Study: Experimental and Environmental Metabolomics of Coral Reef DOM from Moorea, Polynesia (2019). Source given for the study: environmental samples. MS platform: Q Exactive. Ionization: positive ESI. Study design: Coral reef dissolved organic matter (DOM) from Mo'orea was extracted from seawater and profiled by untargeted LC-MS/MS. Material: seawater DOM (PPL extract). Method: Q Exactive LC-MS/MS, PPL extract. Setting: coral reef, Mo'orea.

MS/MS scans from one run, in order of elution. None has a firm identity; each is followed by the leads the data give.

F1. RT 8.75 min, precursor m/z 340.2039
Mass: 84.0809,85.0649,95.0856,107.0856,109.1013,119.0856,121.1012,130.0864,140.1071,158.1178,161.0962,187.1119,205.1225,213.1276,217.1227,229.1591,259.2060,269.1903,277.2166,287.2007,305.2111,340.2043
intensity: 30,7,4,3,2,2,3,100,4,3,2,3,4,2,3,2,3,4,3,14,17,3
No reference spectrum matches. Formula candidates: C19H31ClNO2+ 0.24. Fragments with one fitting formula: 130.0864 C6H12NO2+, 85.0649 C5H9O+, 84.0809 C5H10N+.

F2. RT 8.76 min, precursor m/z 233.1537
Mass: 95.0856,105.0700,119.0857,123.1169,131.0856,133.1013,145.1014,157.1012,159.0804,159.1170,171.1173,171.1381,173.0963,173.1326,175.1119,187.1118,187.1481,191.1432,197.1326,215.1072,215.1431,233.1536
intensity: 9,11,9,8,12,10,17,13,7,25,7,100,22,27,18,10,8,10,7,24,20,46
The ion is C15H21O2+. Estimated probability 1.00.

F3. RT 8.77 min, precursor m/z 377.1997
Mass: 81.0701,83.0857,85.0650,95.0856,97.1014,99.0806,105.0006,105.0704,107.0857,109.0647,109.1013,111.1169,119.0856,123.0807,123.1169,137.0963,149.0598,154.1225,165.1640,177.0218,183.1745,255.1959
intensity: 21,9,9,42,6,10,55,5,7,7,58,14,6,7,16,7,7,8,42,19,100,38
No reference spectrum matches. Formula candidates: C18H33O6S+ 0.20. Fragments with one fitting formula: 165.1640 C12H21+, 109.1013 C8H13+, 95.0856 C7H11+.

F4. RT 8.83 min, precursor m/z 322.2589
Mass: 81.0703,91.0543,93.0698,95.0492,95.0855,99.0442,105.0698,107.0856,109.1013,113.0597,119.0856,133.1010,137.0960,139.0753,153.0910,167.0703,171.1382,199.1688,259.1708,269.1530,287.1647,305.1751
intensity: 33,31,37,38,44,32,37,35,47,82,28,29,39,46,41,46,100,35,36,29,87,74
The ion is C16H36NO5+. A better scan would help confirm this. Estimated probability 0.98.

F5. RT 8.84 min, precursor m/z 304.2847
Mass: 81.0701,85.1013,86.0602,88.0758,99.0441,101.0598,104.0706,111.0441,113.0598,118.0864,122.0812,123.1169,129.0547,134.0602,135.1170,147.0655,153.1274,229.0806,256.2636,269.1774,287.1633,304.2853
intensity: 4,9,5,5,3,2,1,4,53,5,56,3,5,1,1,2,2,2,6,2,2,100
Fragment formulas: 122.0812 C4H12NO3+, 113.0598 C6H9O2+, 85.1013 C6H13+. Tentative composition C17H38NO3+. Estimated probability 0.55.
Structure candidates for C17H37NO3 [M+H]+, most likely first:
- N,N-bis(2-hydroxyethyl)tridecan-1-amine oxide, CCCCCCCCCCCCC[N+]([O-])(CCO)CCO (0.44)
- something else (0.56)

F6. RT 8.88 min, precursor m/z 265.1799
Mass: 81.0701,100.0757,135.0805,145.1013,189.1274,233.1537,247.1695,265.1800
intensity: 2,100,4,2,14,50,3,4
The ion is C16H25O3+. Some main peaks are unassigned, so the spectrum may be mixed.

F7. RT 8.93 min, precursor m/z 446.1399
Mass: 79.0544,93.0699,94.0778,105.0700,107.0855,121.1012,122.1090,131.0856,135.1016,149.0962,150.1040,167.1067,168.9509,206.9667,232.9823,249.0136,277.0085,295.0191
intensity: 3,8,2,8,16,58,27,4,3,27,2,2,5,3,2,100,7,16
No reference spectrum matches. No confident formula. Fragments with one fitting formula: 149.0962 C10H13O+, 107.0855 C8H11+, 105.0700 C8H9+.

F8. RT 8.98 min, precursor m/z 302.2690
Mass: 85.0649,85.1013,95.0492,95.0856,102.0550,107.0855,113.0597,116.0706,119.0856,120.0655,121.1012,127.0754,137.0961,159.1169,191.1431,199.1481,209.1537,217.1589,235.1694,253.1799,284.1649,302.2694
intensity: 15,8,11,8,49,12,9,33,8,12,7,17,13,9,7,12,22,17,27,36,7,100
Assigned ions: 116.0706 C5H10NO2+, 102.0550 C4H8NO2+. Likely CCCCCCCCCCCCCNC(C(=O)O)C(C)O or a close isomer (C17H35NO3, [M+H]+). Estimated probability 0.76.
Structure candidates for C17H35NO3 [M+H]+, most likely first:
- CCCCCCCCCCCCCNC(C(=O)O)C(C)O (0.31)
- something else (0.69)

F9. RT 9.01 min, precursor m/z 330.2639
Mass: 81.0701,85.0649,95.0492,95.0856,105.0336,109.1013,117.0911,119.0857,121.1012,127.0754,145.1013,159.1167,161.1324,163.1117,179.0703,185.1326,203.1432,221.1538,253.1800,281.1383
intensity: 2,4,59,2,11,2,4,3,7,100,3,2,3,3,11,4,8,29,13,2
Likely formula C18H32O4 ([M+NH4]+, ion C18H36NO4+). Estimated probability 0.89.

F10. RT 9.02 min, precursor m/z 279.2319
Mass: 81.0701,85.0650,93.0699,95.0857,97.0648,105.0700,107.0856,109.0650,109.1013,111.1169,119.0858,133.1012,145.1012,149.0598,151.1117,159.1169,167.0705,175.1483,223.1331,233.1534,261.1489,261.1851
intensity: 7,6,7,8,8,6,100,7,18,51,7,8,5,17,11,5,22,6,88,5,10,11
Tentative composition C18H31O2+. This spectrum alone may not be enough to confirm it. Estimated probability 0.54.

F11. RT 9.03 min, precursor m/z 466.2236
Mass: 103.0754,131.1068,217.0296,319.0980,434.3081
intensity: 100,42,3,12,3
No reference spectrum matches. Formula candidates: C22H37NNaO6S+ 0.12. Fragments with one fitting formula: 131.1068 C7H15O2+, 103.0754 C5H11O2+.

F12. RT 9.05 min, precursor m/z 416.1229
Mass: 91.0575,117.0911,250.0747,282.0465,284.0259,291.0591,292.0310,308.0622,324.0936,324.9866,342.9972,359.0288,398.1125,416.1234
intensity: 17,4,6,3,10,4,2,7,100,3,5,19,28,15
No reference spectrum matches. No confident formula. Losses from the precursor: H2O to 398.1125.

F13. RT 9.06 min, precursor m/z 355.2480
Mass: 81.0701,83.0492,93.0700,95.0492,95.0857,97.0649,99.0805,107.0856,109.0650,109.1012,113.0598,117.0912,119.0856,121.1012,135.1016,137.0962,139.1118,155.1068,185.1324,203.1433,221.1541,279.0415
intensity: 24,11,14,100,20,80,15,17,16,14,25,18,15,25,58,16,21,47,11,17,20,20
Main product ions: 97.0649 C6H9O+, 95.0492 C6H7O+. Likely formula C20H34O5 ([M+H]+, ion C20H35O5+). Estimated probability 0.78.

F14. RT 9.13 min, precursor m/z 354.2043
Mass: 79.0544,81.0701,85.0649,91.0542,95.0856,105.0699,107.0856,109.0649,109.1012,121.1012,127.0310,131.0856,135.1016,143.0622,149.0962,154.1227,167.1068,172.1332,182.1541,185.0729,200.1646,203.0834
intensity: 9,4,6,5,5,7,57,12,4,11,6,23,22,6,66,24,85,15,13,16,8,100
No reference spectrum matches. No confident formula. Fragments with one fitting formula: 167.1068 C10H15O2+, 149.0962 C10H13O+, 107.0856 C8H11+.

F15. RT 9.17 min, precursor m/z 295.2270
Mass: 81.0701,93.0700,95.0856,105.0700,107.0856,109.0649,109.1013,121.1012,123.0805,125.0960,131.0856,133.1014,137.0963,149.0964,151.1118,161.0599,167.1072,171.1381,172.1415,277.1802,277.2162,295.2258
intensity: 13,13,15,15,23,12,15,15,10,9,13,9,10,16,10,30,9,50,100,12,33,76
Fragment formulas: 277.2162 C18H29O2+, 171.1381 C10H19O2+, 107.0856 C8H11+. The ion is C18H31O3+. Estimated probability 1.00.
